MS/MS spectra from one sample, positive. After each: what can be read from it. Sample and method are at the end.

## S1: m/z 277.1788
235.168 100 C15H23O2+
57.069 39 C4H9+
277.179 38 C17H25O3+ precursor
179.106 22 C11H15O2+
93.070 6 C7H9+
67.054 5 C5H7+
81.069 5 C6H9+
121.100 5 C9H13+
95.085 5 C7H11+
219.136 4 C14H19O2+
79.054 4
56.964 3
Tentatively (2,6-ditert-butyl-4-formylphenyl) acetate, CC(=O)Oc1c(C(C)(C)C)cc(C=O)cc1C(C)(C)C or a related isomer (C17H24O3, [M+H]+). (p = 0.50). tR 440 s.
Candidates for C17H24O3 [M+H]+, with the chance of each: (2,6-ditert-butyl-4-formylphenyl) acetate, CC(=O)Oc1c(C(C)(C)C)cc(C=O)cc1C(C)(C)C: 0.29; (2,4-ditert-butyl-6-formylphenyl) acetate, CC(=O)Oc1c(C=O)cc(C(C)(C)C)cc1C(C)(C)C: 0.05; (3,6-ditert-butyl-2-formylphenyl) acetate, CC(=O)Oc1c(C(C)(C)C)ccc(C(C)(C)C)c1C=O: 0.03; CC(=O)OC=C1C=C(C(C)(C)C)C(=O)C(C(C)(C)C)=C1: 0.03; other: 0.60

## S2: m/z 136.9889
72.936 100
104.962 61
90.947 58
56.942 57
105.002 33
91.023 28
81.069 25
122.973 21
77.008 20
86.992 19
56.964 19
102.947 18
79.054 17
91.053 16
Reads as iron adduct ion (FeC2H9O3+). (p = 0.97). tR 438 s.

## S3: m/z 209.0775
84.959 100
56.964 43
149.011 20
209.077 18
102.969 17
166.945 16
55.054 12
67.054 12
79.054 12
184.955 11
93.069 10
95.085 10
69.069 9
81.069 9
Ion formula C9H14NaO4+; adduct and structure open. Another ion of the same compound would help confirm this. Some main peaks are unassigned, so the spectrum may be mixed. tR 439 s.

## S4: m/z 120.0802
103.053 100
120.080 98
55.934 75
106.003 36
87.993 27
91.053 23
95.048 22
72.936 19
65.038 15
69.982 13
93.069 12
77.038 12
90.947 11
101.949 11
Ion formula C8H10N+; adduct and structure open. tR 440 s.

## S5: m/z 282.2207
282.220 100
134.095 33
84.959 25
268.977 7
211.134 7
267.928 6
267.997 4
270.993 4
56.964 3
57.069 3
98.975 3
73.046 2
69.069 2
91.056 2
Ion formula C20H28N+; adduct and structure open. tR 442 s.

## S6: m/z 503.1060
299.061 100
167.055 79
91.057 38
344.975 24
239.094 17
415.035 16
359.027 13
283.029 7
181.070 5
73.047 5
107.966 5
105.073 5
Reads as siloxane background ion. (p = 0.95). tR 443 s.

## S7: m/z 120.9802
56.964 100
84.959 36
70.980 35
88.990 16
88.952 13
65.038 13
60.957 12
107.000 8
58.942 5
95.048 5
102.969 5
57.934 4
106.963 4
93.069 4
Reads as inorganic or metal-containing ion. (p = 0.80). tR 440 s.

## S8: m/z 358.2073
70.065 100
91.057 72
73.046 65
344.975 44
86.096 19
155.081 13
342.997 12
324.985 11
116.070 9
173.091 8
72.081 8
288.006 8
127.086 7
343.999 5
Best ion formula, uncertain: C15H28N5O5+. This spectrum alone may not be enough to confirm it. Some main peaks are unassigned, so the spectrum may be mixed. tR 440 s.

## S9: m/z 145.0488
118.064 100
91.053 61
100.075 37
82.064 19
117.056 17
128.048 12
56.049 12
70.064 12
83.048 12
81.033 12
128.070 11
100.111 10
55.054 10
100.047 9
Precursor loses CH2O2 + H2O to 81.033. By mass alone: 91.053 C7H7+, 83.048 C5H7O+, 82.064 C5H8N+, 81.033 C5H5O+, 55.054 C4H7+. Formula: undetermined. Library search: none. tR 441 s.

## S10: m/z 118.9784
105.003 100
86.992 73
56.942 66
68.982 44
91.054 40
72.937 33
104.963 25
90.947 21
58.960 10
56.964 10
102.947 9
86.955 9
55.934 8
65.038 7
Reads as iron adduct ion (FeC2H7O2+). (p = 0.97). tR 443 s.

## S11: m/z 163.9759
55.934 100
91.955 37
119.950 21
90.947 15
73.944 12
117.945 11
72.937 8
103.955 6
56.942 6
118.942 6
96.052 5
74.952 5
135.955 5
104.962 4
Reads as inorganic or metal-containing ion. (p = 0.80). tR 443 s.

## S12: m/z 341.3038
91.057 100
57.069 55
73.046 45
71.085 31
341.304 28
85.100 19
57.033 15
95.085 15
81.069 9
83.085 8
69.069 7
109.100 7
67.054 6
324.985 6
Ion formula C21H41O3+; adduct and structure open. tR 441 s.

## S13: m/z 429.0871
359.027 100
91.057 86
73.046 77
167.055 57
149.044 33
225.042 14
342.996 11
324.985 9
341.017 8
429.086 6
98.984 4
Reads as siloxane background ion. (p = 0.95). tR 439 s.

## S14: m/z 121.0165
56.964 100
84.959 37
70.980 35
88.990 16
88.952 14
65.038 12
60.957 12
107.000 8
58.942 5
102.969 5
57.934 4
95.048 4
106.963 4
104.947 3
Reads as calcium adduct ion (CaC2H9O3+). (p = 0.84). tR 437 s.

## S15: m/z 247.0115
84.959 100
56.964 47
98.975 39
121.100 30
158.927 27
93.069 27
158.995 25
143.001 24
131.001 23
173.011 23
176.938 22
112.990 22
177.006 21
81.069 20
Reads as calcium adduct ion (CaC7H11O7+). (p = 0.58). tR 443 s.

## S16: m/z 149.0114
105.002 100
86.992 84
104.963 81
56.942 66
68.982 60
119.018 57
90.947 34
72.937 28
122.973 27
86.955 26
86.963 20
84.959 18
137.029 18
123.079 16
Reads as iron adduct ion (FeCH9N4O+). (p = 0.97). tR 443 s.

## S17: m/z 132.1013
86.096 100 C5H12N+
117.056 19
69.069 18 C5H9+
55.945 10
130.064 9
55.934 9
115.053 5
104.049 5
58.065 5 C3H8N+
105.069 4
86.059 4 C4H8NO+
117.945 4
Tentatively Isoleucine, CCC(C)C(N)C(=O)O or a related isomer (C6H13NO2, [M+H]+). (p = 0.53). tR 442 s.
Candidates for C6H13NO2 [M+H]+, with the chance of each: Isoleucine, CCC(C)C(N)C(=O)O: 0.53; Leucine, CC(C)CC(N)C(=O)O: 0.05; other: 0.42

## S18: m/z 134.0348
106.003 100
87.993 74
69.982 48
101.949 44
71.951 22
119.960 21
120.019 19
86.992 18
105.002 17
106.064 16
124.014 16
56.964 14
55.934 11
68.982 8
Precursor loses C2H4 to 106.003, C2H6O to 87.993. Formula: undetermined. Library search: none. tR 442 s.

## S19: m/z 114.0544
114.054 100 C5H8NO2+ precursor
68.049 94 C4H6N+
69.069 70
79.054 67
96.080 44
55.054 43 C4H7+
70.065 40 C4H8N+
86.071 33
55.017 28 C3H3O+
84.080 25
86.059 24 C4H8NO+
97.064 15
72.044 14 C3H6NO+
67.054 11
C5H8NO2+; most likely C5H7NO2 as [M+H]+. No structure assigned. (p = 0.88). tR 440 s.

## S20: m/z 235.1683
235.168 100 C15H23O2+ precursor
57.069 98 C4H9+
179.106 39 C11H15O2+
84.959 25
56.964 16
81.069 13 C6H9+
67.054 11 C5H7+
95.085 11 C7H11+
91.054 9 C7H7+
93.069 8 C7H9+
69.069 8 C5H9+
79.054 7 C6H7+
217.193 6
133.101 6 C10H13+
Tentatively 3,5-Ditert-butyl-4-hydroxybenzaldehyde, CC(C)(C)c1cc(C=O)cc(C(C)(C)C)c1O or a related isomer (C15H22O2, [M+H]+). (p = 0.53). tR 443 s.
Candidates for C15H22O2 [M+H]+, with the chance of each: 3,5-Ditert-butyl-4-hydroxybenzaldehyde, CC(C)(C)c1cc(C=O)cc(C(C)(C)C)c1O: 0.36; 3,5-Di-tert-butylsalicylaldehyde, CC(C)(C)c1cc(C=O)c(O)c(C(C)(C)C)c1: 0.12; other: 0.52

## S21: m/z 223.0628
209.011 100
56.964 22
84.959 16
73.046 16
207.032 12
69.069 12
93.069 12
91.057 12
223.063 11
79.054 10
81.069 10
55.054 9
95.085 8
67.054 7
By mass alone: 95.085 C7H11+, 93.069 C7H9+, 81.069 C6H9+, 79.054 C6H7+, 69.069 C5H9+, 67.054 C5H7+, 55.054 C4H7+. Formula: undetermined. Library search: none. tR 439 s.

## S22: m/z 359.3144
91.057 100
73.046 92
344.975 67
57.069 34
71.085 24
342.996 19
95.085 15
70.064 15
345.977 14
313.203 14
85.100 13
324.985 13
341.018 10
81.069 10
By mass alone: 95.085 C7H11+, 85.100 C6H13+, 81.069 C6H9+, 71.085 C5H11+, 70.064 C4H8N+, 57.069 C4H9+. Formula: undetermined. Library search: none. tR 444 s.

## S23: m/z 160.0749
118.064 100 C8H8N+
132.080 44 C9H10N+
160.075 34 C10H10NO+ precursor
117.056 31 C8H7N+•
130.064 30 C9H8N+
131.072 13 C9H9N+•
114.090 13
115.054 12 C9H7+
91.053 9 C7H7+
100.075 7
72.080 6
51.940 6
105.069 6 C8H9+
70.065 6
Likely Indole-3-acetaldehyde, O=CCc1c[nH]c2ccccc12 or a close isomer (C10H9NO, [M+H]+). Class: Indoles and derivatives. (p = 0.71). tR 438 s.
Candidates for C10H9NO [M+H]+, with the chance of each: Indole-3-acetaldehyde, O=CCc1c[nH]c2ccccc12: 0.24; other: 0.76

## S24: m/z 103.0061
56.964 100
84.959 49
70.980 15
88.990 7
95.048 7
Reads as inorganic or metal-containing ion. (p = 0.80). tR 444 s.

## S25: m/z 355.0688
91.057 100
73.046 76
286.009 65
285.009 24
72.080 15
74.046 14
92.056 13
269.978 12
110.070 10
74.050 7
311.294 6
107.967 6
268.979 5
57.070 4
By mass alone: 110.070 C5H8N3+, 72.080 C4H10N+. Formula: undetermined. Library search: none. tR 442 s.

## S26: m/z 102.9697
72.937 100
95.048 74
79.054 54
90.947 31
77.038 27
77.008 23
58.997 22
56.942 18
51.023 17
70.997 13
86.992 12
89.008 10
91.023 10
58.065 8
Formula: undetermined. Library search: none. tR 438 s.

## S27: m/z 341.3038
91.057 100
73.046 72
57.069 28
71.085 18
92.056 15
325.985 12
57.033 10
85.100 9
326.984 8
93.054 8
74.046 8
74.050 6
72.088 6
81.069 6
Ion formula C21H41O3+; adduct and structure open. This scan alone may not settle the call. Some main peaks are unassigned, so the spectrum may be mixed. tR 442 s.

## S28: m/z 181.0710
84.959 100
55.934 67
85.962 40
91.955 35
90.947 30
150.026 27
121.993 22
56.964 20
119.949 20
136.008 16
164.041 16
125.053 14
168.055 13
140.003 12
Best ion formula, uncertain: C7H9N4O2+. This scan alone may not settle the call. Some main peaks are unassigned, so the spectrum may be mixed. tR 444 s.

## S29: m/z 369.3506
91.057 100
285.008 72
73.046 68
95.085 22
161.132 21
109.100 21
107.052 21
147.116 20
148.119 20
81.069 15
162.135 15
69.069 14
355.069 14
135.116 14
Ion formula C27H45+; adduct and structure open. This scan alone may not settle the call. Some main peaks are unassigned, so the spectrum may be mixed. tR 437 s.

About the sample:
Species: Homo sapiens
MS platform: Orbitrap Fusion Lumos
Study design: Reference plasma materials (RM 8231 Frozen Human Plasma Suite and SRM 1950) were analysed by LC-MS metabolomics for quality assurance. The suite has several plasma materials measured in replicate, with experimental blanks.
Preparation in this study: Plasma protein precipitation with cold ethanol, reconstituted; Vanquish UPLC, Acquity HSS T3 C18 column, 350 uL/min, 45 C; Orbitrap Fusion Lumos, positive mode.
Sample metadata: material: plasma (NIST RM 8231 suite); extract: cold ethanol protein precipitation; group: suite 3 material B; method: C18 HSS T3, positive mode
Title: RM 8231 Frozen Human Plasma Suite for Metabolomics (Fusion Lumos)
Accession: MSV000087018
